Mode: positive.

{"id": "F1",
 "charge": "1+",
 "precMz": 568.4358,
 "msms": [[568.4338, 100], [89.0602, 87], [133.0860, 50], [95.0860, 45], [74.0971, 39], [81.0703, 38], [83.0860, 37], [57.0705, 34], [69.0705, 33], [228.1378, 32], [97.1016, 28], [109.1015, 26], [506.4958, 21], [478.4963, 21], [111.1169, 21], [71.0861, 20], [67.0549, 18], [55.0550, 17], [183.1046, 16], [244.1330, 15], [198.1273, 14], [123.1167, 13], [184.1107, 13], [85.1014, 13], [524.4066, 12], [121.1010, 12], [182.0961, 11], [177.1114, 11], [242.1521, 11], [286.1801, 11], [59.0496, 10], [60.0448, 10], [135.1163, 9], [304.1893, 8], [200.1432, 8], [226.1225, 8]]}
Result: The ion is C36H58NO4+. This scan alone may not settle the call. Estimated probability 0.92. Observed at 723 s.
Fragment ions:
  568.4338 = precursor
  286.1801 = C18H24NO2+
  244.1330 = C15H18NO2+
  228.1378 = C15H18NO+
  226.1225 = C15H16NO+
  200.1432 = C14H18N+
  198.1273 = C14H16N+
  183.1046 = C13H13N+•
  182.0961 = C13H12N+
  111.1169 = C8H15+
  109.1015 = C8H13+
  97.1016 = C7H13+
  95.0860 = C7H11+
  85.1014 = C6H13+
  83.0860 = C6H11+
  81.0703 = C6H9+
  74.0971 = C4H12N+
  71.0861 = C5H11+
  69.0705 = C5H9+
  67.0549 = C5H7+
  60.0448 = C2H6NO+
  59.0496 = C3H7O+
  57.0705 = C4H9+
  55.0550 = C4H7+

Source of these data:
Source given for the study: environmental samples
MS platform: Q Exactive HF
Preparation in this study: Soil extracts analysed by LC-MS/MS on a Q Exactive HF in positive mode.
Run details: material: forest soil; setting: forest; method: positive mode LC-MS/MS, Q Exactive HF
Study: Tuebingen Forest Soil Meta-Metabolome
